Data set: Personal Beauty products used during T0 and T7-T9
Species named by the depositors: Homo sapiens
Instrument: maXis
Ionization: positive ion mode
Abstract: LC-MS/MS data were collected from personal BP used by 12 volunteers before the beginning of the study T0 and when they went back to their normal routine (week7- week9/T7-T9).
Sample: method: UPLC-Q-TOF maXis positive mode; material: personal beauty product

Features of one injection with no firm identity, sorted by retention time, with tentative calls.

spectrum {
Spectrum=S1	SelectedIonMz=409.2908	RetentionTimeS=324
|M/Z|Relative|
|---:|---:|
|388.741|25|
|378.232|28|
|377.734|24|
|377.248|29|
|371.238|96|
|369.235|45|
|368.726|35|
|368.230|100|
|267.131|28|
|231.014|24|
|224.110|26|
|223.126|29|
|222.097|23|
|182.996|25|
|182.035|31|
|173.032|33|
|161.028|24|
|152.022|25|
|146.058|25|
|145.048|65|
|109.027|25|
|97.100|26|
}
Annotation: Low-mass fragments fit 97.100 C7H13+. Formula: undetermined. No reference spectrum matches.

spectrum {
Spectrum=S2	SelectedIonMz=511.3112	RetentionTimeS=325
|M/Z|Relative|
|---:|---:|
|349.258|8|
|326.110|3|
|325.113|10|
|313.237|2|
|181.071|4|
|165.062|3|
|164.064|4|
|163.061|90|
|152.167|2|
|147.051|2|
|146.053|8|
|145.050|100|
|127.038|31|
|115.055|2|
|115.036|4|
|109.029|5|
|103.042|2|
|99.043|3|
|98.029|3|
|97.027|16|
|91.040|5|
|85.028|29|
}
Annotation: [M+H]+ of C24H46O11; a weak lead is CCCCCCCCCCCCOC1OC(CO)C(OC2OC(CO)C(O)C(O)C2O)C(O)C1O or something close to it. Likely class: Fatty Acyls.
Structure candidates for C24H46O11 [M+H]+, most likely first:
  CCCCCCCCCCCCOC1OC(CO)C(OC2OC(CO)C(O)C(O)C2O)C(O)C1O: 0.29
  CCCCCCCCCCCCOC1OC(COC2OC(CO)C(O)C(O)C2O)C(O)C(O)C1O: 0.16
  CCCCCCCCCCCCOC1OC(CO)C(O)C(O)C1OC1OC(CO)C(O)C(O)C1O: 0.04
  something else: 0.51
Peak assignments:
  349.258 C18H37O6+ (loss of C6H10O5)
  325.113 C12H21O10+ (loss of C12H26O)
  163.061 C6H11O5+
  145.050 C6H9O4+
  127.038 C6H7O3+
  109.029 C6H5O2+
  97.027 C5H5O2+
  91.040 C3H7O3+
  85.028 C4H5O2+

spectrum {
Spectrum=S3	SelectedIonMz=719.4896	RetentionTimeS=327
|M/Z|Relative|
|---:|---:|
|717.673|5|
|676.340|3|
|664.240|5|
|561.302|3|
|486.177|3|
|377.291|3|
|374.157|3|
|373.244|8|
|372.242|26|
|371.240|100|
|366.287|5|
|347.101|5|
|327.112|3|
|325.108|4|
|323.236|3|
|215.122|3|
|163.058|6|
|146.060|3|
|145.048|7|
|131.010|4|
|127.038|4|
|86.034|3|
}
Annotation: Likely formula C18H36O6 ([2M+Na]+, ion C36H72NaO12+). This ion alone may not settle the call.
Peak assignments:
  127.038 C6H7O3+

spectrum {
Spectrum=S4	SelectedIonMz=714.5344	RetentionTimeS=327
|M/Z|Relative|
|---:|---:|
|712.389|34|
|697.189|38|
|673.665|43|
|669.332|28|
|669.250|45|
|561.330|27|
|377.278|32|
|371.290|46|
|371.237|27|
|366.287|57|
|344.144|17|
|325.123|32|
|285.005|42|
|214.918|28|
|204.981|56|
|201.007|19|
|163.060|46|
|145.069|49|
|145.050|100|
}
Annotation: Ion formula probably C36H76NO12+. This ion alone may not settle the call.

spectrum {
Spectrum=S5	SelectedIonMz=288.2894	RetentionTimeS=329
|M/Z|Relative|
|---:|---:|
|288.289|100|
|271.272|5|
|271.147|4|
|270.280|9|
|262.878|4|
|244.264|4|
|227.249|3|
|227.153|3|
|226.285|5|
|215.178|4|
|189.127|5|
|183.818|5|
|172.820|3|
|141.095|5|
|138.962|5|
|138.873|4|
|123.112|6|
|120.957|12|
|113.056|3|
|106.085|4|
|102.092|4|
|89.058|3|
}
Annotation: Ion formula probably C17H38NO2+.

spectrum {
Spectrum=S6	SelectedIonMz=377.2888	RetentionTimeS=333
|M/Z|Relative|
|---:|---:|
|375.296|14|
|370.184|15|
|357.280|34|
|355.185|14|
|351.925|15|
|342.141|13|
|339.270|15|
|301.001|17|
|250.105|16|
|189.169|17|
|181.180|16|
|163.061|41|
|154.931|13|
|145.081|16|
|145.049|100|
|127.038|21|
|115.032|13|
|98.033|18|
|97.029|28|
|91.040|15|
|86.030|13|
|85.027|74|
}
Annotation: Ion formula probably C20H41O6+. Some main peaks are unassigned, so the spectrum may be mixed.

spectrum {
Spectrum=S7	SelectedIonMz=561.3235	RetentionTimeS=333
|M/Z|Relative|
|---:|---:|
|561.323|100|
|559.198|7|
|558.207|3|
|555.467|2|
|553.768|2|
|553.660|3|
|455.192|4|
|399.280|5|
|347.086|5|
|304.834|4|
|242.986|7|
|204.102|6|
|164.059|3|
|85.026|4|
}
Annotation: The ion is C26H50NaO11+. This ion alone may not settle the call.

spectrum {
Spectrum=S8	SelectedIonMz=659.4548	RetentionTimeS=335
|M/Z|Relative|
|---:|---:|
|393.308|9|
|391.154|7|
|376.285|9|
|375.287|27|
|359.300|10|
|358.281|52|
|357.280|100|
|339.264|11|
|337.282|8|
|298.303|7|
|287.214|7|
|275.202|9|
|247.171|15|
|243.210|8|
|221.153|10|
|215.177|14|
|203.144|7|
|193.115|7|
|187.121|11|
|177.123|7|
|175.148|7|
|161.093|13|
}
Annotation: Ion formula probably C39H63O8+.
Structure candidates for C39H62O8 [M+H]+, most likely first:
  CC(CCC(=O)O)C1CCC2C3CCC4CC(OC5OC6OC7(C)CCC8C(C)CCC(C5C)C68OO7)CCC4(C)C3CC(O)C12C: 0.20
  CC(CCC(=O)O)C1CCC2C3C(O)CC4CC(OC5OC6OC7(C)CCC8C(C)CCC(C5C)C68OO7)CCC4(C)C3CCC12C: 0.18
  CC(CCC(=O)O)C1CCC2C3CC(O)C4CC(OC5OC6OC7(C)CCC8C(C)CCC(C5C)C68OO7)CCC4(C)C3CCC12C: 0.15
  something else: 0.47
Peak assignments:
  375.287 C24H39O3+
  357.280 C24H37O2+
  275.202 C18H27O2+
  247.171 C16H23O2+
  243.210 C18H27+
  221.153 C14H21O2+
  215.177 C16H23+
  203.144 C14H19O+
  175.148 C13H19+

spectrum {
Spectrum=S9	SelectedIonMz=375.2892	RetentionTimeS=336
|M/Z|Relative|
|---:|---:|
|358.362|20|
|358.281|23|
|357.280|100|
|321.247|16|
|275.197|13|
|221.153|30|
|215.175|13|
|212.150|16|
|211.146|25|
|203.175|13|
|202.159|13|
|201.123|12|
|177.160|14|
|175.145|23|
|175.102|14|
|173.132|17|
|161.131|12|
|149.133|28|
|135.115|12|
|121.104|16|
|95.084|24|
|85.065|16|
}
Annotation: The ion is C24H39O3+. Some main peaks are unassigned, so the spectrum may be mixed.

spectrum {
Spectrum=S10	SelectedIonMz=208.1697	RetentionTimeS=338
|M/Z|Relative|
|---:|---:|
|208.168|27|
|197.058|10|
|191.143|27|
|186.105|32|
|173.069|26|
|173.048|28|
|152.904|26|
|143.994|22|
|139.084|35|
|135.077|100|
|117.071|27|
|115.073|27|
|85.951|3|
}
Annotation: The ion is C13H22NO+. A better scan would help confirm this. Some main peaks are unassigned, so the spectrum may be mixed.

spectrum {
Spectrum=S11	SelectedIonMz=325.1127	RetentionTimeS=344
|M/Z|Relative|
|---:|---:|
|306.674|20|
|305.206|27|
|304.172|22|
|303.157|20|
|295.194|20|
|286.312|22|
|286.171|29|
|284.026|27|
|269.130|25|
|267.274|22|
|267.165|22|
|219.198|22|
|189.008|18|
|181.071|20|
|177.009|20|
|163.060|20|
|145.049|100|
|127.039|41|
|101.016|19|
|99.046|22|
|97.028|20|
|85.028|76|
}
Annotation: The ion is C12H21O10+. Some main peaks are unassigned, so the spectrum may be mixed.

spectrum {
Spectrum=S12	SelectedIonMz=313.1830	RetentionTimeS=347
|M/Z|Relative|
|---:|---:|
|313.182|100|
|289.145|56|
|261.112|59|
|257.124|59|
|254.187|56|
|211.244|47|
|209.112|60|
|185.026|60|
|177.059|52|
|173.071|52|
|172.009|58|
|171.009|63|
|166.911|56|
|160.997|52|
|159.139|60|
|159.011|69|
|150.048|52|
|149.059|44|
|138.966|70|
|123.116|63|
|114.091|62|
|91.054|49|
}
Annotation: Low-mass fragments fit 159.139 C9H19O2+, 91.054 C7H7+. Commonly read as 91.054 (benzyl or tropylium), though other structures fit. Formula: undetermined. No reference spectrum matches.

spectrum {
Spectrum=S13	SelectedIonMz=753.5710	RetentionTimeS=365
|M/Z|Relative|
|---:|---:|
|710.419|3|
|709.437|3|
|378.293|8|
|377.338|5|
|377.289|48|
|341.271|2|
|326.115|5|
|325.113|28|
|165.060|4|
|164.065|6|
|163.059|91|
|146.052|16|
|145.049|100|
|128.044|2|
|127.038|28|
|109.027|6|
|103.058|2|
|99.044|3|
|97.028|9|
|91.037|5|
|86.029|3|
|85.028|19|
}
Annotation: Likely formula C20H40O6 ([2M+H]+, ion C40H81O12+). This ion alone may not settle the call.
Peak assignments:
  377.338 C25H45O2+
  377.289 C20H41O6+
  325.113 C12H21O10+
  163.059 C6H11O5+
  145.049 C6H9O4+
  127.038 C6H7O3+
  109.027 C6H5O2+
  97.028 C5H5O2+
  91.037 C3H7O3+
  85.028 C4H5O2+

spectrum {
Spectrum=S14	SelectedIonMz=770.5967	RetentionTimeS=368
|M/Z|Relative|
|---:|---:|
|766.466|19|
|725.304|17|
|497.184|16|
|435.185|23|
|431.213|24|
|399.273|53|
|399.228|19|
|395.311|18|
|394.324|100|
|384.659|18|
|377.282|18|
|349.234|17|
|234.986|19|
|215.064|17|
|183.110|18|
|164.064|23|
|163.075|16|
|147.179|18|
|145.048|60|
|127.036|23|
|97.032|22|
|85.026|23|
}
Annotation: The ion is C40H84NO12+. This ion alone may not settle the call.

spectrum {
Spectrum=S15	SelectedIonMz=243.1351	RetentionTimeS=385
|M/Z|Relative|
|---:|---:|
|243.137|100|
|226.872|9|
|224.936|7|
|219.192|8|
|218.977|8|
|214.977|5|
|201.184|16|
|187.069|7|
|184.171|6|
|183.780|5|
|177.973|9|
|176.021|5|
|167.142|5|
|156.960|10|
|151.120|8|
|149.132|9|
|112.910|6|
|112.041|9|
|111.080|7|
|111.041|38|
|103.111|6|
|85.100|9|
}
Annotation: Likely CCCC(=O)OC(C)(C)Cc1ccccc1 (C14H20O2, [M+Na]+).

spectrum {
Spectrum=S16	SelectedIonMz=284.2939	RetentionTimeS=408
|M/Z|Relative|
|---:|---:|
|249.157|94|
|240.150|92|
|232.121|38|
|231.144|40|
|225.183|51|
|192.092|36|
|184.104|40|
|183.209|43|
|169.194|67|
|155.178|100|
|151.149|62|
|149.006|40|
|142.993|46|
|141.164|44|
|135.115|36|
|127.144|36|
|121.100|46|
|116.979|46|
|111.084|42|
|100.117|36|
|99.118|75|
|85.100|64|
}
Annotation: Ion formula probably C18H38NO+. Some main peaks are unassigned, so the spectrum may be mixed.

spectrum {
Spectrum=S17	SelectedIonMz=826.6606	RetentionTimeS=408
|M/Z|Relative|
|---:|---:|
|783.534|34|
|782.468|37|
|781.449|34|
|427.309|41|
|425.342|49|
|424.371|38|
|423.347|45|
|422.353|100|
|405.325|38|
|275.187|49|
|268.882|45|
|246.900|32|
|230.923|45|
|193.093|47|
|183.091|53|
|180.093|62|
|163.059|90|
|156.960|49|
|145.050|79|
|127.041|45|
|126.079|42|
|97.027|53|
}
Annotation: The ion is C44H92NO12+. This ion alone may not settle the call.

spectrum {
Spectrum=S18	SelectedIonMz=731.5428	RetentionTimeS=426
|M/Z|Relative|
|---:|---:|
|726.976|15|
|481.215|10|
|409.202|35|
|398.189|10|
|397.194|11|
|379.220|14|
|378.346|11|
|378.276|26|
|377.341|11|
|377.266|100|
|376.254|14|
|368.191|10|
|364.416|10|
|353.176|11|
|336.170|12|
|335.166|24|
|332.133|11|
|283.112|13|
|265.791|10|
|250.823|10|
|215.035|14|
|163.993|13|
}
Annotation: The ion is C42H76NaO8+. A better scan would help confirm this.
Peak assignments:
  215.035 C12H7O4+

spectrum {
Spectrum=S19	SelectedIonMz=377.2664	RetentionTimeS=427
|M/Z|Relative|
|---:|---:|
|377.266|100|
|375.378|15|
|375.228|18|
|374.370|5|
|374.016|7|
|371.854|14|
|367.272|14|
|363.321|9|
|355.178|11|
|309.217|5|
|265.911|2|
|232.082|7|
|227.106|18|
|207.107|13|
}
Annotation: Ion formula probably C21H38NaO4+. This ion alone may not settle the call.

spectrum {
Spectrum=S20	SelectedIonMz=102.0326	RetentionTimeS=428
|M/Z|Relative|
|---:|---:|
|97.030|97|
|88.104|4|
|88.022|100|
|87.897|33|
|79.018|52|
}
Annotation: Formula: undetermined. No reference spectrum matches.

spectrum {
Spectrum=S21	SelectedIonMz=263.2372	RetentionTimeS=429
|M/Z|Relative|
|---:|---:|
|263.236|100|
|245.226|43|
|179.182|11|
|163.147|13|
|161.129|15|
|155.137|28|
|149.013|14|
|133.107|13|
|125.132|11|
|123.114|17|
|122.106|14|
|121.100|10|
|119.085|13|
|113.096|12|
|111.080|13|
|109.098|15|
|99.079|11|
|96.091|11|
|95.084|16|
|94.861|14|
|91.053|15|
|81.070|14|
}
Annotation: The ion is C18H31O+. Possibly formed in the source.

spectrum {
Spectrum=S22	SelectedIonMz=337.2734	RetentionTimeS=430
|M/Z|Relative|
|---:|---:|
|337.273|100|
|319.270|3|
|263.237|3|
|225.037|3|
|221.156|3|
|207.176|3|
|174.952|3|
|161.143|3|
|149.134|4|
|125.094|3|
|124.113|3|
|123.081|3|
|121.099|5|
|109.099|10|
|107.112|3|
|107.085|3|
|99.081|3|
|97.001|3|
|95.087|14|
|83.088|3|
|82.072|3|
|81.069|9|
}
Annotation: The ion is C21H37O3+. Possibly formed in the source.
